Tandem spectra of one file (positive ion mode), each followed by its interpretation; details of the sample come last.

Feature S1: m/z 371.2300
73.029 ... 11 "C3H5O2+" / 87.044 ... 8 "C4H7O2+" / 89.060 ... 100 "C4H9O2+" / 133.086 ... 57 /
177.112 ... 13 "C8H17O4+ (loss of C8H18O5)" / 327.202 ... 6 "C14H31O8+ (loss of C2H4O)"
Annotation: Likely Octaethylene glycol, OCCOCCOCCOCCOCCOCCOCCOCCO or a close isomer (C16H34O9, [M+H]+). RT = 4.0 min.
Ranked candidates for C16H34O9 [M+H]+: Octaethylene glycol, OCCOCCOCCOCCOCCOCCOCCOCCO: 46% | not listed: 54%

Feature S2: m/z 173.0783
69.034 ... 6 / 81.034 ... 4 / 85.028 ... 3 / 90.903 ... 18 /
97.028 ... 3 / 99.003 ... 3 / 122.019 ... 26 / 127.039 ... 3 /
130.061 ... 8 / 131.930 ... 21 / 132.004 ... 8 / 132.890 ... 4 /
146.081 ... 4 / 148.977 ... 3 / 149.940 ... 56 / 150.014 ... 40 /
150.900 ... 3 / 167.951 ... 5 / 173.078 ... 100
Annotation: Tentative composition C6H14NaO4+. A better scan would help confirm this. Much of the strong signal is not assigned to this ion. RT = 4.0 min

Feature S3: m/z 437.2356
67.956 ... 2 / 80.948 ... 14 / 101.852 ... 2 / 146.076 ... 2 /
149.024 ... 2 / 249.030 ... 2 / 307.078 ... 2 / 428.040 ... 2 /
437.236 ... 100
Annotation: Tentative composition C18H38NaO10+. This ion alone may not settle the call. RT = 4.2 min

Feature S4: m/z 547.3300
69.908 ... 4 / 73.029 ... 21 "C3H5O2+" / 80.948 ... 11 / 87.044 ... 6 "C4H7O2+" /
89.060 ... 100 "C4H9O2+ (piece *CCOCCO)" / 130.846 ... 5 / 133.086 ... 48 / 177.112 ... 18 "C8H17O4+ (piece *CCOCCOCCOCCO)" /
225.902 ... 5
Annotation: [M+H]+ of C24H50O13, probably dodecaethylene glycol, OCCOCCOCCOCCOCCOCCOCCOCCOCCOCCOCCOCCO. RT = 4.1 min.
Ranked candidates for C24H50O13 [M+H]+: dodecaethylene glycol, OCCOCCOCCOCCOCCOCCOCCOCCOCCOCCOCCOCCO: 82% | not listed: 18%

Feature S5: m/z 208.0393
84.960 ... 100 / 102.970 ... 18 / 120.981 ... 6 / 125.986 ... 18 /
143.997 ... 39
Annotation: Reads as calcium adduct ion (CaC7H10N3O2+). RT = 4.1 min

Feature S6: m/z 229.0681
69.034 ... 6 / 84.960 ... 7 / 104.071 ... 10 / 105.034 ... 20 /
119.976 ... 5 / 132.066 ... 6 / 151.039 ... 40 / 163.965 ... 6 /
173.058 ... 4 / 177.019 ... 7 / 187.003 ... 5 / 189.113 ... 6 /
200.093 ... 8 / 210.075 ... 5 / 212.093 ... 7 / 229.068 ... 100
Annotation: Formula: undetermined. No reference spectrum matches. RT = 4.1 min

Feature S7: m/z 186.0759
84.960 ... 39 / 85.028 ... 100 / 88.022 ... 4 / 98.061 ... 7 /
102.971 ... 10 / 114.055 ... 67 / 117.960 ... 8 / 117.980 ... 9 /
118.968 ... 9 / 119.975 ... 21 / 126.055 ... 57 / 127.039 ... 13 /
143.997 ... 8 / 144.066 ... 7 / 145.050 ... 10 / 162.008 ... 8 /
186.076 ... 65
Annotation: Mass differences fit C2H4O2 to 126.055. Formula candidates: C8H12NO4+ (score 0.82, explains 55%). The first would be C8H11NO4 as [M+H]+. Under C8H12NO4+: main product ions: 145.050 C6H9O4+, 144.066 C6H10NO3+, 127.039 C6H7O3+, 126.055 C6H8NO2+, 114.055 C5H8NO2+, 98.061 C5H8NO+, 85.028 C4H5O2+. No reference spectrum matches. RT = 3.9 min

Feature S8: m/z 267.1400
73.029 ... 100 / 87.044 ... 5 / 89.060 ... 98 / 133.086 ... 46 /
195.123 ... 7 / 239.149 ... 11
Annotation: Fragments with one fitting formula: 89.060 C4H9O2+, 87.044 C4H7O2+, 73.029 C3H5O2+. Formula: undetermined. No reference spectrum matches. RT = 4.0 min

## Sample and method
Instrument: Q Exactive
Run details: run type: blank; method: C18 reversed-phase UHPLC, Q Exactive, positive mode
Dataset: EMP 500 Metabolomics
